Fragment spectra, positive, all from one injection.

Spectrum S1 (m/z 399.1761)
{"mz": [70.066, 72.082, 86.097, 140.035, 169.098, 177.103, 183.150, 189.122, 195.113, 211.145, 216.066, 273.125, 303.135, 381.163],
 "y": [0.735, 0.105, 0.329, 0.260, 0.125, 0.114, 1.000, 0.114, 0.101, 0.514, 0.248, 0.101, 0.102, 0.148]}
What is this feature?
Candidate ion formulas, none certain: C18H27N2O8+ (score 0.80, explains 84%). Top candidate: [M+H]+ of C18H26N2O8. Under C18H27N2O8+: peaks explained: 303.135 C16H19N2O4+, 273.125 C15H17N2O3+, 216.066 C12H10NO3+, 211.145 C11H19N2O2+, 195.113 C10H15N2O2+, 183.150 C10H19N2O+, 177.103 C10H13N2O+, 169.098 C8H13N2O2+, 140.035 C6H6NO3+, 86.097 C5H12N+, 72.082 C4H10N+, 70.066 C4H8N+. RT 7.4 min.

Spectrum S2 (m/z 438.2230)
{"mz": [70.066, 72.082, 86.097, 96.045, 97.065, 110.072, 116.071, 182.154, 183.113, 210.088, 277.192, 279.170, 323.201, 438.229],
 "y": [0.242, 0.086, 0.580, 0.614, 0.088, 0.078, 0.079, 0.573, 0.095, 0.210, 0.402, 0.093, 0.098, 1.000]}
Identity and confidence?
Candidate ion formulas, none certain: C21H32N3O7+ (score 0.53, explains 86%). Top candidate: [M+H]+ of C21H31N3O7. Under C21H32N3O7+: fragments: 277.192 C16H25N2O2+, 210.088 C9H12N3O3+, 183.113 C9H15N2O2+, 182.154 C11H20NO+, 116.071 C5H10NO2+, 110.072 C5H8N3+, 97.065 C6H9O+, 96.045 C5H6NO+, 86.097 C5H12N+, 72.082 C4H10N+, 70.066 C4H8N+. RT 7.4 min.

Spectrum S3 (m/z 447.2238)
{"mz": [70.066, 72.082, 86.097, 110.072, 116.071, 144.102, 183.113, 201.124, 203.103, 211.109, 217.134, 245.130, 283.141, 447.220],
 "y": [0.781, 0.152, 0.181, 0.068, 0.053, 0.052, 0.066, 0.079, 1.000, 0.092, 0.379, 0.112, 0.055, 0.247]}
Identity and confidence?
Tentative composition C22H31N4O6+. The call may need more than this one scan. RT 7.4 min.
Annotated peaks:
283.141 = C12H19N4O4+
245.130 = C14H17N2O2+
217.134 = C13H17N2O+
211.109 = C10H15N2O3+
203.103 = C8H15N2O4+
201.124 = C9H17N2O3+
183.113 = C9H15N2O2+
144.102 = C7H14NO2+
116.071 = C5H10NO2+
110.072 = C5H8N3+
86.097 = C5H12N+
72.082 = C4H10N+
70.066 = C4H8N+

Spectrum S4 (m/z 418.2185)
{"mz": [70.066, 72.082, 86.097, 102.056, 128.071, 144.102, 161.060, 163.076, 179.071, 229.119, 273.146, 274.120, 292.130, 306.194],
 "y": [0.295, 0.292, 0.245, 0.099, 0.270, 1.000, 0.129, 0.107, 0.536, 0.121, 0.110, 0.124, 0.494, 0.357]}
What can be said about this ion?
Small ions: 144.102 C7H14NO2+, 128.071 C6H10NO2+, 102.056 C4H8NO2+, 86.097 C5H12N+, 72.082 C4H10N+, 70.066 C4H8N+. Possible markers: 86.097 (leucine or isoleucine immonium), 70.066 (proline immonium). RT 7.4 min.

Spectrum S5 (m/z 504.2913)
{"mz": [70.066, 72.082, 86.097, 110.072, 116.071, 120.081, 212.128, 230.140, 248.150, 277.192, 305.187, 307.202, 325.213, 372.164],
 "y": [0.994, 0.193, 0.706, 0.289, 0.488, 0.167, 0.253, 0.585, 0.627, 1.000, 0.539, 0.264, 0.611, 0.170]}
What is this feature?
C23H42N3O9+; most likely C23H41N3O9 as [M+H]+. No structure assigned. RT 7.4 min.
Annotated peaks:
325.213 = C17H29N2O4+
307.202 = C17H27N2O3+
277.192 = C16H25N2O2+
248.150 = C11H22NO5+
230.140 = C11H20NO4+
212.128 = C11H18NO3+
120.081 = C8H10N+
116.071 = C5H10NO2+
110.072 = C5H8N3+
86.097 = C5H12N+
72.082 = C4H10N+
70.066 = C4H8N+

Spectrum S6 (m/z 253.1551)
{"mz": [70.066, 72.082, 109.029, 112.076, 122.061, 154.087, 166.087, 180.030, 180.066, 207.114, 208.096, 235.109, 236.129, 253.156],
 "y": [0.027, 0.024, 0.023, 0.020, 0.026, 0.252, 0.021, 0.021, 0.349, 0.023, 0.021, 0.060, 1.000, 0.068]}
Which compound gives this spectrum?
Tentative composition C13H21N2O3+. RT 7.4 min.
Annotated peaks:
253.156 = C13H21N2O3+ precursor
236.129 = C13H18NO3+ (NH3 lost)
180.066 = C9H10NO3+ (C4H11N lost)
154.087 = C8H12NO2+ (C5H9NO lost)

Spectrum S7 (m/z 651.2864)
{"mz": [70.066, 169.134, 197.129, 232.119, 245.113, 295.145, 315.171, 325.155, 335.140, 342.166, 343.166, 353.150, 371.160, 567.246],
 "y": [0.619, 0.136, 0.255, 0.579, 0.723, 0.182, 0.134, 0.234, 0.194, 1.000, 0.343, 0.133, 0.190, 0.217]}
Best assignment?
Small ions: 169.134 C9H17N2O+, 70.066 C4H8N+. Possible markers: 70.066 (proline immonium). RT 7.4 min.

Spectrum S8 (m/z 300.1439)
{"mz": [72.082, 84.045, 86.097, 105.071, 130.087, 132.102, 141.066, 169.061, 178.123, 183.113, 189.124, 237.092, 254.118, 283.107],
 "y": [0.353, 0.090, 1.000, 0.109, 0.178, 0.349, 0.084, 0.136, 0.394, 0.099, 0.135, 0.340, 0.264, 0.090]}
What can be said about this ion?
Tentative composition C14H22NO6+. Class: Carboxylic acids and derivatives. RT 7.4 min.
Annotated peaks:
178.123 = C11H16NO+
132.102 = C6H14NO2+
130.087 = C6H12NO2+
105.071 = C8H9+
86.097 = C5H12N+
84.045 = C4H6NO+
72.082 = C4H10N+

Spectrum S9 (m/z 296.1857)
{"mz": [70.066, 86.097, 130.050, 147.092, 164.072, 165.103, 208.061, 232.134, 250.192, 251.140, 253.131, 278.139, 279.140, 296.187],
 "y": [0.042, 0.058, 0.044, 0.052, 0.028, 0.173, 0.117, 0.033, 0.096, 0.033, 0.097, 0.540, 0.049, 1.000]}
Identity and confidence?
Tentative composition C16H26NO4+. The call may need more than this one scan. RT 7.4 min.

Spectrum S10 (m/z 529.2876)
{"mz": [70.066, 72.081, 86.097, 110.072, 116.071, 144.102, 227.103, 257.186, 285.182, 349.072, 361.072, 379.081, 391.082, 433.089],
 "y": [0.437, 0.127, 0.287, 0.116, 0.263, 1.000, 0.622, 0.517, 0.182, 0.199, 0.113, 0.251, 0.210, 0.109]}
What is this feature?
Small ions: 144.102 C7H14NO2+, 116.071 C5H10NO2+, 110.072 C5H8N3+, 86.097 C5H12N+, 72.081 C4H10N+, 70.066 C4H8N+. Possible markers: 86.097 (leucine or isoleucine immonium), 70.066 (proline immonium). Candidate ion formulas, none certain: C27H42N2NaO7+ (score 0.12, explains 57%). RT 7.4 min.

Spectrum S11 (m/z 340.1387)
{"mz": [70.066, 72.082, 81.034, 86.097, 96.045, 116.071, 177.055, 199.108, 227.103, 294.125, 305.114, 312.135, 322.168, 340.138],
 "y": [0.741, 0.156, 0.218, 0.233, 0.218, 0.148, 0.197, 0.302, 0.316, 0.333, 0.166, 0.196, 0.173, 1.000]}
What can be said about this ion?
Small ions: 116.071 C5H10NO2+, 96.045 C5H6NO+, 86.097 C5H12N+, 81.034 C5H5O+, 72.082 C4H10N+. Possible markers: 86.097 (leucine or isoleucine immonium). RT 7.4 min.

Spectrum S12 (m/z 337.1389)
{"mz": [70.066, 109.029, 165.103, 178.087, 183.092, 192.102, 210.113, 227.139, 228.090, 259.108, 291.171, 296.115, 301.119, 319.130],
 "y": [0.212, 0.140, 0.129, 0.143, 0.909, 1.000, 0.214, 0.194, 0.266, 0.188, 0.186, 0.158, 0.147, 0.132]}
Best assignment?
Reads as calcium adduct ion (CaC10H25N4O6+). RT 7.4 min.

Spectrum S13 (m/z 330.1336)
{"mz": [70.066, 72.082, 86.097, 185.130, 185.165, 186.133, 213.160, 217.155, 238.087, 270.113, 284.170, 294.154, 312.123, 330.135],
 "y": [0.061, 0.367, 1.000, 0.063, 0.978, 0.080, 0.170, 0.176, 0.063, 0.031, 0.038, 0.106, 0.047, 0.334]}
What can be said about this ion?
Small ions: 86.097 C5H12N+, 72.082 C4H10N+, 70.066 C4H8N+. Possible markers: 86.097 (leucine or isoleucine immonium). RT 7.4 min.

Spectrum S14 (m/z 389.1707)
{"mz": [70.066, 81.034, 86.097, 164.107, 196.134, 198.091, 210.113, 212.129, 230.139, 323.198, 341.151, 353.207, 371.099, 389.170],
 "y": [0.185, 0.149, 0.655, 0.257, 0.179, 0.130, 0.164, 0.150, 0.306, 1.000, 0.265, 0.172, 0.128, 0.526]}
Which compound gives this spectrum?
Small ions: 164.107 C10H14NO+, 86.097 C5H12N+, 81.034 C5H5O+. Possible markers: 86.097 (leucine or isoleucine immonium). RT 7.4 min.

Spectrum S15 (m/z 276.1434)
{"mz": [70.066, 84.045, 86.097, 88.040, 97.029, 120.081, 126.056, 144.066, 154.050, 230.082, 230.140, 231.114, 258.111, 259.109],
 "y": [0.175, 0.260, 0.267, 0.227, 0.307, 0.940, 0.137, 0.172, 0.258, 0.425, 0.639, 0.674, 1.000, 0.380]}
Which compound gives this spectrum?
Tentative composition C12H22NO6+. Another ion of the same compound would help confirm this. RT 7.4 min.
Annotated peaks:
258.111 = C12H18O6+•
230.140 = C11H20NO4+ (CH2O2 lost)
144.066 = C6H10NO3+
126.056 = C6H8NO2+
120.081 = C8H10N+
97.029 = C5H5O2+
88.040 = C3H6NO2+
86.097 = C5H12N+
84.045 = C4H6NO+
70.066 = C4H8N+

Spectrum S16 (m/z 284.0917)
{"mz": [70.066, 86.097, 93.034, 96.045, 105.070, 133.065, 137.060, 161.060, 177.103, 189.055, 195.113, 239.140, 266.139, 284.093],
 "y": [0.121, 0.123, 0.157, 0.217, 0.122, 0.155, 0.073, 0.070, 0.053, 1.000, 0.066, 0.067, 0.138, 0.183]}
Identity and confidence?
Tentative composition C16H14NO4+. RT 7.4 min.
Annotated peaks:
284.093 = C16H14NO4+ precursor
189.055 = C11H9O3+ (C5H5NO lost)
161.060 = C10H9O2+
137.060 = C8H9O2+
133.065 = C9H9O+
105.070 = C8H9+
96.045 = C5H6NO+
93.034 = C6H5O+
70.066 = C4H8N+

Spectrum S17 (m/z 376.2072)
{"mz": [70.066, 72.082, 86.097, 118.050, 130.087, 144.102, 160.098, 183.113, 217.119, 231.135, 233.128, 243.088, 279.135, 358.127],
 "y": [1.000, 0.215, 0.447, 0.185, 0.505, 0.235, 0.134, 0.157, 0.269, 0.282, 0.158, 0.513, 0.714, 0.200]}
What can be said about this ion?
C16H30N3O7+; most likely C16H29N3O7 as [M+H]+. No structure assigned. This scan alone may not settle the call. RT 7.4 min.
Annotated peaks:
279.135 = C14H19N2O4+ (C2H11NO3 lost)
231.135 = C10H19N2O4+
217.119 = C9H17N2O4+
183.113 = C9H15N2O2+
160.098 = C7H14NO3+
144.102 = C7H14NO2+
130.087 = C6H12NO2+
118.050 = C4H8NO3+
86.097 = C5H12N+
72.082 = C4H10N+
70.066 = C4H8N+

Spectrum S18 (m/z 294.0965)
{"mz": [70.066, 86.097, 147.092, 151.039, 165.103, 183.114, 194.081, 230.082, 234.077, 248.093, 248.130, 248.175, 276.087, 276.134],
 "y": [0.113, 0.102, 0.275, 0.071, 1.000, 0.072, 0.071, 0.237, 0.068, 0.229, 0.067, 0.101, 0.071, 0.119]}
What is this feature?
Tentative composition C14H16NO6+. RT 7.4 min.

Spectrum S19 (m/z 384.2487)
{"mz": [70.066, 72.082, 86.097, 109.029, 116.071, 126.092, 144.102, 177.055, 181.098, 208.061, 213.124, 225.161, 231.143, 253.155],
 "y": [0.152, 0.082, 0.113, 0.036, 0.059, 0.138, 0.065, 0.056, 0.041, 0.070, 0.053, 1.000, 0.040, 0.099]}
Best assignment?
C19H34N3O5+; most likely C19H33N3O5 as [M+H]+. No structure assigned. RT 7.4 min.
Annotated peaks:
253.155 = C13H21N2O3+
225.161 = C12H21N2O2+
213.124 = C10H17N2O3+
208.061 = C10H10NO4+
181.098 = C9H13N2O2+
177.055 = C10H9O3+
144.102 = C7H14NO2+
126.092 = C7H12NO+
116.071 = C5H10NO2+
86.097 = C5H12N+
72.082 = C4H10N+
70.066 = C4H8N+

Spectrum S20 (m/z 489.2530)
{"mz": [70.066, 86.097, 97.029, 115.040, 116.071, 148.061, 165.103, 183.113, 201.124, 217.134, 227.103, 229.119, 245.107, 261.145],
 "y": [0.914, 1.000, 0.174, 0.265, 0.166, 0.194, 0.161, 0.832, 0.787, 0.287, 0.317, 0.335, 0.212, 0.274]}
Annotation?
Tentative composition C21H37N4O9+. RT 7.4 min.
Annotated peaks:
261.145 = C11H21N2O5+
229.119 = C10H17N2O4+
227.103 = C10H15N2O4+
217.134 = C13H17N2O+
201.124 = C9H17N2O3+
183.113 = C9H15N2O2+
165.103 = C9H13N2O+
148.061 = C5H10NO4+
116.071 = C5H10NO2+
115.040 = C5H7O3+
97.029 = C5H5O2+
86.097 = C5H12N+
70.066 = C4H8N+

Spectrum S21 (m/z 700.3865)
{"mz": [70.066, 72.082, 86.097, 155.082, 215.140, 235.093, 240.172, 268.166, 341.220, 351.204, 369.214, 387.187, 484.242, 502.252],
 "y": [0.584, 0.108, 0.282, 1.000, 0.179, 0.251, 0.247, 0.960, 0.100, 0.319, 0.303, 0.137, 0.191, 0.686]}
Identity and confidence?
Small ions: 155.082 C7H11N2O2+, 86.097 C5H12N+, 72.082 C4H10N+, 70.066 C4H8N+. Possible markers: 86.097 (leucine or isoleucine immonium), 70.066 (proline immonium). Candidate ion formulas, none certain: C40H51FN5O5+ (score 0.44, explains 100%). RT 7.4 min.

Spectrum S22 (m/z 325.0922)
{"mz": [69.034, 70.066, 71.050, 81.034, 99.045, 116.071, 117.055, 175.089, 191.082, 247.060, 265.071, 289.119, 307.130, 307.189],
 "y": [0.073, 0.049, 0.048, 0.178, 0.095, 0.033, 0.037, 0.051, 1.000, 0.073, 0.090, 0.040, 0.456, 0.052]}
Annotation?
Small ions: 99.045 C5H7O2+, 81.034 C5H5O+. RT 7.4 min.

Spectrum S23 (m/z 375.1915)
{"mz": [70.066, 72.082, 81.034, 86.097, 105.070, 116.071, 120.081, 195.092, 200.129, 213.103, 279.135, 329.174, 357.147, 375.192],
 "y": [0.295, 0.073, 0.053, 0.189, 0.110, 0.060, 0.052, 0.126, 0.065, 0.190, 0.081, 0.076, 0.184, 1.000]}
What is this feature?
Small ions: 120.081 C8H10N+, 116.071 C5H10NO2+, 105.070 C8H9+, 86.097 C5H12N+, 81.034 C5H5O+, 72.082 C4H10N+, 70.066 C4H8N+. Possible markers: 120.081 (phenylalanine immonium), 86.097 (leucine or isoleucine immonium), 70.066 (proline immonium). Candidate ion formulas, none certain: C20H27N2O5+ (score 0.46, explains 77%). RT 7.4 min.

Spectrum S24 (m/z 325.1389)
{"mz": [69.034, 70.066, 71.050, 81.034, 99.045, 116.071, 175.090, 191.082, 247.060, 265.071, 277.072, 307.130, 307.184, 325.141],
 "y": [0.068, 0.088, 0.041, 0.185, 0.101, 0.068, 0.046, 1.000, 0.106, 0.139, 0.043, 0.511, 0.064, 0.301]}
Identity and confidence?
Likely Quinoxalinedione + 2Methyl +, Cc1cc2[nH]c(=O)c(=O)n(CC(O)C(O)C(O)CO)c2cc1C (C15H20N2O6, [M+H]+). Class: Diazanaphthalenes. RT 7.4 min.
Annotated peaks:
325.141 = C15H21N2O6+ precursor
307.130 = C15H19N2O5+ (H2O lost)
265.071 = C13H13O6+ (C2H8N2 lost)
247.060 = C13H11O5+ (C2H10N2O lost)
191.082 = C10H11N2O2+ (piece *n1c(=O)c(=O)[nH]c2cc(C)c(C)cc21)
116.071 = C5H10NO2+
99.045 = C5H7O2+
81.034 = C5H5O+
71.050 = C4H7O+
70.066 = C4H8N+
69.034 = C4H5O+
Candidates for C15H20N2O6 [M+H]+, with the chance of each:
Quinoxalinedione + 2Methyl +, Cc1cc2[nH]c(=O)c(=O)n(CC(O)C(O)C(O)CO)c2cc1C (81%)
not listed (19%)

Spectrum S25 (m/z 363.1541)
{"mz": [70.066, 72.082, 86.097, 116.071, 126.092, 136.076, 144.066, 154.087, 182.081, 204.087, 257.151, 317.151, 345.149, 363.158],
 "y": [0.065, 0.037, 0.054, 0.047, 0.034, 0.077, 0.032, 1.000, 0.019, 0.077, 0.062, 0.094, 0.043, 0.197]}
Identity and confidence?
Tentative composition C18H23N2O6+. Another ion of the same compound would help confirm this. RT 7.4 min.
Annotated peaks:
363.158 = C18H23N2O6+ precursor
317.151 = C17H21N2O4+ (CH2O2 lost)
204.087 = C8H14NO5+
154.087 = C8H12NO2+
136.076 = C8H10NO+
116.071 = C5H10NO2+
86.097 = C5H12N+
70.066 = C4H8N+

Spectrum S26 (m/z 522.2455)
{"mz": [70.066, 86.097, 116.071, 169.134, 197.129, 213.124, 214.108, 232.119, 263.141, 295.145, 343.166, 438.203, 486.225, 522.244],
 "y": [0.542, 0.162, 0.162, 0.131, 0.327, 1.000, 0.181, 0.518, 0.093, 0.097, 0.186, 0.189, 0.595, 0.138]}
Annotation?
C25H36N3O9+; most likely C25H35N3O9 as [M+H]+. No structure assigned. This scan alone may not settle the call. RT 7.4 min.
Annotated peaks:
522.244 = C25H36N3O9+ precursor
486.225 = C25H32N3O7+ (2 H2O lost)
438.203 = C24H28N3O5+ (CH8O4 lost)
343.166 = C19H23N2O4+
295.145 = C18H19N2O2+
263.141 = C14H19N2O3+
232.119 = C10H18NO5+
214.108 = C10H16NO4+
213.124 = C10H17N2O3+
197.129 = C10H17N2O2+
169.134 = C9H17N2O+
116.071 = C5H10NO2+
86.097 = C5H12N+
70.066 = C4H8N+
Candidates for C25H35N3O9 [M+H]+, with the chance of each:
O=C(CNC(Cc1ccccc1)C(=O)N1CCCC1C(=O)N1CCCC1C(=O)O)C(O)C(O)C(O)CO (in silico) (13%)
not listed (87%)

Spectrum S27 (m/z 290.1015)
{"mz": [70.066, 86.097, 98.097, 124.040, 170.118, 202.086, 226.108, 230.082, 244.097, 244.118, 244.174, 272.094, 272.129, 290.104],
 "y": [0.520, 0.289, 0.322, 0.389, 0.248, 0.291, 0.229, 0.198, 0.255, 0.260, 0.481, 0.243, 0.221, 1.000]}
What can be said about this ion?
Tentative composition C15H16NO5+. This scan alone may not settle the call. RT 7.4 min.
Annotated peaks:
290.104 = C15H16NO5+ precursor
272.094 = C15H14NO4+ (H2O lost)
244.097 = C14H14NO3+ (CH2O2 lost)
230.082 = C13H12NO3+ (C2H4O2 lost)
124.040 = C6H6NO2+
70.066 = C4H8N+

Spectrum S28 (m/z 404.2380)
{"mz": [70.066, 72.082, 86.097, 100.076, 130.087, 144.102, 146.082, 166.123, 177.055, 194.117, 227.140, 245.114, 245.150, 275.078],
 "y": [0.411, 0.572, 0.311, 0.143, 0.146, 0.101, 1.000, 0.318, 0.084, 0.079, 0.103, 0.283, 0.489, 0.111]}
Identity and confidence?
C18H34N3O7+; most likely C18H33N3O7 as [M+H]+. No structure assigned. RT 7.4 min.
Annotated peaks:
245.150 = C11H21N2O4+
245.114 = C10H17N2O5+
227.140 = C11H19N2O3+
177.055 = C10H9O3+
166.123 = C10H16NO+
146.082 = C6H12NO3+
144.102 = C7H14NO2+
130.087 = C6H12NO2+
100.076 = C5H10NO+
86.097 = C5H12N+
72.082 = C4H10N+
70.066 = C4H8N+

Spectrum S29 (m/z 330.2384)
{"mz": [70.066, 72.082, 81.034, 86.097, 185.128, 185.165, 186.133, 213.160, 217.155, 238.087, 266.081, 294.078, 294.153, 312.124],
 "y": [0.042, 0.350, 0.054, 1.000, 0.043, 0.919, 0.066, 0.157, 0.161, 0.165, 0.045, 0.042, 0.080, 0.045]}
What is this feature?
Tentatively Ile-Val-Val, CCC(C)C(N)C(=O)NC(C(=O)NC(C(=O)O)C(C)C)C(C)C or a related isomer (C16H31N3O4, [M+H]+). Class: Polypeptides. RT 7.4 min.
Annotated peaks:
217.155 = C10H21N2O3+
213.160 = C11H21N2O2+
185.165 = C10H21N2O+
185.128 = C9H17N2O2+
86.097 = C5H12N+
81.034 = C5H5O+
72.082 = C4H10N+
70.066 = C4H8N+
Candidates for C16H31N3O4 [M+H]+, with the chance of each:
Leu-Val-Val, CC(C)CC(N)C(=O)NC(C(=O)NC(C(=O)O)C(C)C)C(C)C (18%)
Ile-Val-Val, CCC(C)C(N)C(=O)NC(C(=O)NC(C(=O)O)C(C)C)C(C)C (10%)
not listed (72%)

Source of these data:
Source given for the study: cereal vinegar sediment (food)
Acquired on: Q Exactive HF-X
Sample: extract: 80% methanol; method: positive mode, HSS T3, Q Exactive HF-X; material: cereal vinegar sediment
Project: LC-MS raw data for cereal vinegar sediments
